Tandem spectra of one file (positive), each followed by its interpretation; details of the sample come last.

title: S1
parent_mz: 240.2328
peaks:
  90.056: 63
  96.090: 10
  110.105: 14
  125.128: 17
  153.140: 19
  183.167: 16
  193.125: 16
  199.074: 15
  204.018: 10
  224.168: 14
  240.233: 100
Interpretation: Best ion formula, uncertain: C15H30NO+. This scan alone may not settle the call. Much of the strong signal is not assigned to this ion. tR 4.9 min.

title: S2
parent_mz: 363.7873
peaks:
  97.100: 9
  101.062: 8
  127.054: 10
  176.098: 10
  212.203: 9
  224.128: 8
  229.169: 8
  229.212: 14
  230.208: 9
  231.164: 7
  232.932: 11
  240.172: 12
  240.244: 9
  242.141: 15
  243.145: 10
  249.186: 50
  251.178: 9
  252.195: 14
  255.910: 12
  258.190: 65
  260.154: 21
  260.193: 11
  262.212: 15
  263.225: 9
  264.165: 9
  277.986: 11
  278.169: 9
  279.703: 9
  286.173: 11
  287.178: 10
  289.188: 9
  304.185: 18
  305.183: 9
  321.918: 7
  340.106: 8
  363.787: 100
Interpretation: Small ions: 127.054 C10H7+, 97.100 C7H13+. No confident formula. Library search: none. tR 4.9 min.

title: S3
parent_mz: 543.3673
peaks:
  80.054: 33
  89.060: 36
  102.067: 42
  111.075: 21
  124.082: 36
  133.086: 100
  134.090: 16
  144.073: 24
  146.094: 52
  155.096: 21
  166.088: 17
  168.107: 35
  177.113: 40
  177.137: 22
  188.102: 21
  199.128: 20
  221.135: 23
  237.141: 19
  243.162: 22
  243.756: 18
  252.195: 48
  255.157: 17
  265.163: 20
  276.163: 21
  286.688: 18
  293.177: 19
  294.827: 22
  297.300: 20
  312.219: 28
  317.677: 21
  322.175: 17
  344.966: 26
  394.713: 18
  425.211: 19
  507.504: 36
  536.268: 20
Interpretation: Best ion formula, uncertain: C33H51O6+. The call may need more than this one scan. Much of the strong signal is not assigned to this ion. tR 4.9 min.

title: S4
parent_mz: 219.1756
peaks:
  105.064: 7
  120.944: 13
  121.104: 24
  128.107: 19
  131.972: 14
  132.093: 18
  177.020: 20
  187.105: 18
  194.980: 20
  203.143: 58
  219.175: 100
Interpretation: Best ion formula, uncertain: C15H23O+. tR 5.0 min.

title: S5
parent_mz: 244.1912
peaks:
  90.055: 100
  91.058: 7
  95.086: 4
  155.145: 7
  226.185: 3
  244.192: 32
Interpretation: Best ion formula, uncertain: C13H26NO3+. The call may need more than this one scan. Estimated probability 0.73. tR 5.1 min.
Annotated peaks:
  90.055 = C3H8NO2+
  244.192 = C13H26NO3+ (precursor)

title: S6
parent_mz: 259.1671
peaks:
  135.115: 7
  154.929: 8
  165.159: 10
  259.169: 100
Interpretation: Ion formula C15H24NaO2+; adduct and structure open. This ion alone may not settle the call. tR 5.3 min.

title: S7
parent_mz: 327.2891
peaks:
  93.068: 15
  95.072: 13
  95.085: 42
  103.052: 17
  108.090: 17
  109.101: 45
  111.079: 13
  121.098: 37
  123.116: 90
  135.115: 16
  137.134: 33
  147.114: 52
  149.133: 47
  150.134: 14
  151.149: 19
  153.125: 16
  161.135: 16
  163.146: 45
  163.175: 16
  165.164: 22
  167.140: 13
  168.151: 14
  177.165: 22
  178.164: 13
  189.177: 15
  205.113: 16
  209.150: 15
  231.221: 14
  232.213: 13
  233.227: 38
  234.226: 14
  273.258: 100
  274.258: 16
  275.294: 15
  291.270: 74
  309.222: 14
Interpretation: Best ion formula, uncertain: C20H39O3+. Estimated probability 0.89. tR 5.5 min.
Annotated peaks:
  95.085 = C7H11+
  109.101 = C8H13+
  111.079 = C7H11O+
  123.116 = C9H15+
  137.134 = C10H17+
  149.133 = C11H17+
  151.149 = C11H19+
  165.164 = C12H21+
  177.165 = C13H21+
  233.227 = C17H29+
  273.258 = C20H33+
  291.270 = C20H35O+

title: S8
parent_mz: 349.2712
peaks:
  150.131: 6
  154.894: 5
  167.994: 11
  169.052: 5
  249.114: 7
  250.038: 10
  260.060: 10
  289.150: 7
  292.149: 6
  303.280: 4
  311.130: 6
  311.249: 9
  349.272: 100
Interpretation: Best ion formula, uncertain: C20H38NaO3+. This ion alone may not settle the call. tR 5.5 min.

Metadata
Source given for the study: Homo sapiens
MS platform: maXis
Material: personal beauty product
Method: UPLC-Q-TOF maXis positive mode
Data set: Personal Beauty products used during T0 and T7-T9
